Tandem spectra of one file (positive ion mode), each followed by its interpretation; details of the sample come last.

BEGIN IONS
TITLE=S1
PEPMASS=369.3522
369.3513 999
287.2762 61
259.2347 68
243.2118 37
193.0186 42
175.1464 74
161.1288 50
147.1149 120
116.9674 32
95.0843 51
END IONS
The ion is C27H45+. RT = 8.8 min

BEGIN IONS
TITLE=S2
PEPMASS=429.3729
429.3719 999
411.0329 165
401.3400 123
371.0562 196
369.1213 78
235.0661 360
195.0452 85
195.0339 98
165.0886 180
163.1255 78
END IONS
The ion is C29H49O2+. This scan alone may not settle the call. RT = 8.4 min

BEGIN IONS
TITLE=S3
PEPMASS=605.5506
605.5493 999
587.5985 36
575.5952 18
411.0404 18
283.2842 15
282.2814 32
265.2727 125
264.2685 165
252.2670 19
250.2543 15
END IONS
Tentative composition C39H73O4+. Another ion of the same compound would help confirm this. RT = 8.5 min

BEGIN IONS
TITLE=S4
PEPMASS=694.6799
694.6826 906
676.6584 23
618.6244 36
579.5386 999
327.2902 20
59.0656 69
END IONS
Reads as inorganic or metal-containing ion. Confidence 0.80. RT = 8.6 min

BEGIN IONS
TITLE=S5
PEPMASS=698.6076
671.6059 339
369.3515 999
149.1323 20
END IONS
Tentative composition C43H81NNaO4+. Another ion of the same compound would help confirm this. Confidence 0.75. RT = 8.5 min

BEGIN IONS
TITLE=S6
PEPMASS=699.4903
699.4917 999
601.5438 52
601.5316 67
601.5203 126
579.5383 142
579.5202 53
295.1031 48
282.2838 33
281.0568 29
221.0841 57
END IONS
The ion is C37H73NaO8P+. This scan alone may not settle the call. RT = 8.6 min

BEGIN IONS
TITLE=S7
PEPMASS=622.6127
622.6064 178
604.6010 999 C40H78NO2+ (H2O lost)
586.5922 114 C40H76NO+ (2 H2O lost)
574.5931 28
282.2801 43 C18H36NO+
264.2680 207 C18H34N+
254.2470 45 C16H32NO+
252.2682 24
250.2507 31
236.2364 233 C16H30N+
END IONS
Tentatively the lipid Cer 40:1;O2 (C40H79NO3, [M+H]+). Confidence 0.51. RT = 8.5 min

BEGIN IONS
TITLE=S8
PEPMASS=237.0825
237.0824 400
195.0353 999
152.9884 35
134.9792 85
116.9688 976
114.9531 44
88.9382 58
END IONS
Probably not a sample metabolite as such: calcium adduct ion, CaC8H21O3S+. Confidence 0.93. RT = 8.8 min

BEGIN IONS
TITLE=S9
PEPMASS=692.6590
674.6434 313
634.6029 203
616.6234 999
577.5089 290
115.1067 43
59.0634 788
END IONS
Reads as inorganic or metal-containing ion. Confidence 0.65. RT = 8.3 min

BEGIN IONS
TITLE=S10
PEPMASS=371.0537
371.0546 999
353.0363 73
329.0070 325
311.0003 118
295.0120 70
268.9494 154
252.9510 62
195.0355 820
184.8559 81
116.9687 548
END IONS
Reads as metal adduct ion. Confidence 0.78. RT = 8.5 min

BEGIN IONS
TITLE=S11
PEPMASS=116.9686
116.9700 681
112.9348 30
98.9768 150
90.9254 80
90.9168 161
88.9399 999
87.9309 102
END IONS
Reads as inorganic or metal-containing ion. Confidence 0.80. RT = 8.5 min

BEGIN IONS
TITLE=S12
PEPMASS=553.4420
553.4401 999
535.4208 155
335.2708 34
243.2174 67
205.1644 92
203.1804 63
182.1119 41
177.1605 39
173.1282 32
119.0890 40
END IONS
Tentative composition C40H57O+. This scan alone may not settle the call. RT = 8.7 min

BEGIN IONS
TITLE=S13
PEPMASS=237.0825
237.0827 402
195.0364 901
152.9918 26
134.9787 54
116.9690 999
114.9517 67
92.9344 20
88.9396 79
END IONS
Probably not a sample metabolite as such: calcium adduct ion, CaC8H21O3S+. Confidence 0.93. RT = 8.4 min

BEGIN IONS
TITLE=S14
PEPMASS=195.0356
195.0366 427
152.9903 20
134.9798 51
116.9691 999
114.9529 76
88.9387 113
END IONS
Reads as inorganic or metal-containing ion. Confidence 0.80. RT = 8.4 min

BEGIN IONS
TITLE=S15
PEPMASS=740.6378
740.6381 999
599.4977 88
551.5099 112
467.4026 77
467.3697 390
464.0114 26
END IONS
The ion is C44H86NO7+. This scan alone may not settle the call. RT = 8.4 min

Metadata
Species named by the depositors: Homo sapiens/Rattus norvegicus
Method: QTOF positive mode
Project: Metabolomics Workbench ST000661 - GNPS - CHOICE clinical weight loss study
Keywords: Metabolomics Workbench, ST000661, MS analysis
